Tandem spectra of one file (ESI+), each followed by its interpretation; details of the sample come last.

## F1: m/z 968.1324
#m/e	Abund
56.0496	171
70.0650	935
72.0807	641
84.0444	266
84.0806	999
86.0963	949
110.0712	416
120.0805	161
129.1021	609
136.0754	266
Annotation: Low-mass fragments fit 136.0754 C8H10NO+, 129.1021 C6H13N2O+, 120.0805 C8H10N+, 110.0712 C5H8N3+, 86.0963 C5H12N+, 84.0806 C5H10N+, 84.0444 C4H6NO+, 72.0807 C4H10N+, 70.0650 C4H8N+, 56.0496 C3H6N+. No confident formula. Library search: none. RT = 4.6 min

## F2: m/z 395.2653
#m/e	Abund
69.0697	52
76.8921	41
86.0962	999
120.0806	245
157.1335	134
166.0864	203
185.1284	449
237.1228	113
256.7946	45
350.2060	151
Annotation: Low-mass fragments fit 166.0864 C9H12NO2+, 157.1335 C8H17N2O+, 120.0806 C8H10N+, 86.0962 C5H12N+, 69.0697 C5H9+. Tentative formulas, best first: C20H35N4O4+, score 0.38. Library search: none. RT = 4.1 min

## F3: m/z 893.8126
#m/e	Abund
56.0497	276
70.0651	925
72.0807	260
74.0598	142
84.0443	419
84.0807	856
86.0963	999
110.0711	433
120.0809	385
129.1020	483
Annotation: Low-mass fragments fit 129.1020 C6H13N2O+, 120.0809 C8H10N+, 110.0711 C5H8N3+, 86.0963 C5H12N+, 84.0807 C5H10N+, 84.0443 C4H6NO+, 74.0598 C3H8NO+, 72.0807 C4H10N+, 70.0651 C4H8N+, 56.0497 C3H6N+. No confident formula. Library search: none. RT = 4.6 min

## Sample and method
Source: Mus musculus
MS platform: Q Exactive
Genotype: wild type
Material: feces
Extract: 70% methanol
Project: BAAT knockout mouse metabolome
